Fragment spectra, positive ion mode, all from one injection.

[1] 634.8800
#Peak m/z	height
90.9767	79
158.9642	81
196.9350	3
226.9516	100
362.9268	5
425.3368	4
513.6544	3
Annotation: Likely inorganic or metal-containing ion. Confidence 0.80. It comes off at 12.6 min.

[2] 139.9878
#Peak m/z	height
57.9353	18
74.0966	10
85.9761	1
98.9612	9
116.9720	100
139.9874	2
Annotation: Likely inorganic or metal-containing ion. Confidence 0.80. It comes off at 12.6 min.

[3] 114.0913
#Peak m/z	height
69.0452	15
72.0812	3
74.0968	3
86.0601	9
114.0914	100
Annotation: Likely formula C6H11NO ([M+H]+, ion C6H12NO+). Confidence 0.93. It comes off at 12.6 min.
Annotated peaks: m/z 72.0812 C4H10N+ (loss of C2H2O); m/z 86.0601 C4H8NO+ (loss of C2H4); m/z 114.0914 C6H12NO+ (precursor)
Ranked candidates for C6H11NO [M+H]+: 18% 1-Ethyl-2-pyrrolidinone, CCN1CCCC1=O; 4% 1-(azetidin-1-yl)propan-2-one, CC(=O)CN1CCC1; 4% 3-ethyl-2-methylidene-1,3-oxazolidine, C=C1OCCN1CC; 74% none of these

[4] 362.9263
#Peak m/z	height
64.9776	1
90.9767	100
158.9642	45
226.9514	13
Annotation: Probably not a sample metabolite as such: salt cluster ion, C5H5O10Na6+. Confidence 0.94. It comes off at 12.7 min.

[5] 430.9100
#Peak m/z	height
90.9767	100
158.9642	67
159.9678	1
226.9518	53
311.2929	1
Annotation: Likely inorganic or metal-containing ion. Confidence 0.80. It comes off at 12.8 min.

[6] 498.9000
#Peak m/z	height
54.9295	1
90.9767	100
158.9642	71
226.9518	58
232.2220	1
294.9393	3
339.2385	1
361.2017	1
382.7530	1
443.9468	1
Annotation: Probably not a sample metabolite as such: salt cluster ion, C7H3O10F6Na6+. Confidence 0.96. It comes off at 12.8 min.

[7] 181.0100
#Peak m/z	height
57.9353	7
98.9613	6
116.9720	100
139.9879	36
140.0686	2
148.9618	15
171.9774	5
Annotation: Likely inorganic or metal-containing ion. Confidence 0.80. It comes off at 12.8 min.

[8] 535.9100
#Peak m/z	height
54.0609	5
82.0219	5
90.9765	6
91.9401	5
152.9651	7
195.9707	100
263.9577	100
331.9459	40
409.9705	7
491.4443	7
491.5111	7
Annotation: Likely inorganic or metal-containing ion. Confidence 0.80. It comes off at 12.9 min.

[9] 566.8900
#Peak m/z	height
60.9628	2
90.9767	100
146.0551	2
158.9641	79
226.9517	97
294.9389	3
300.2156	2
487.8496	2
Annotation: Likely inorganic or metal-containing ion. Confidence 0.80. It comes off at 13.0 min.

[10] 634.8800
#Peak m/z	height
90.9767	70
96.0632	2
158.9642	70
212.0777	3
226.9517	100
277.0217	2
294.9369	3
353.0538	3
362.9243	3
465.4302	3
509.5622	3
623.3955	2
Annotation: Likely inorganic or metal-containing ion. Confidence 0.80. It comes off at 13.1 min.

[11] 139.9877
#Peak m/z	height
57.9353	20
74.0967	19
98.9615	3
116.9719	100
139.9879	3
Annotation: Likely inorganic or metal-containing ion. Confidence 0.80. It comes off at 13.1 min.

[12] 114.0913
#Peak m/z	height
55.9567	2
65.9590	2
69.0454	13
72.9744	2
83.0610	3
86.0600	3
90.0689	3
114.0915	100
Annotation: Likely formula C6H11NO ([M+H]+, ion C6H12NO+). It comes off at 13.2 min.

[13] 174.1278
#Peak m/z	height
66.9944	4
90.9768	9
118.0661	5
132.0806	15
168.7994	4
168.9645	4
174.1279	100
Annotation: The ion is C12H16N+. A better scan would help confirm this. It comes off at 13.2 min.

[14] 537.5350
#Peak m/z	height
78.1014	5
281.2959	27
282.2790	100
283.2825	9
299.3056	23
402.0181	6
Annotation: [M+H]+ of C34H68N2O2; a weak lead is N-[2-(hexadecanoylamino)ethyl]hexadecanamide, CCCCCCCCCCCCCCCC(=O)NCCNC(=O)CCCCCCCCCCCCCCC or something close to it. Confidence 0.51. It comes off at 13.2 min.
Annotated peaks: m/z 281.2959 C18H37N2+; m/z 282.2790 C18H36NO+; m/z 299.3056 C18H39N2O+
Ranked candidates for C34H68N2O2 [M+H]+: 40% N-[2-(hexadecanoylamino)ethyl]hexadecanamide, CCCCCCCCCCCCCCCC(=O)NCCNC(=O)CCCCCCCCCCCCCCC; 60% none of these

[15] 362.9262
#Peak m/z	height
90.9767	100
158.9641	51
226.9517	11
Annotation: Probably not a sample metabolite as such: salt cluster ion, C5H5O10Na6+. Confidence 0.94. It comes off at 13.2 min.

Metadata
Mass spectrometer: Q Exactive
Run type: blank
Dataset: ONR Primary - Rat - fecal
Keywords: ONR, Stool, metabolomics, sleep, GNPS
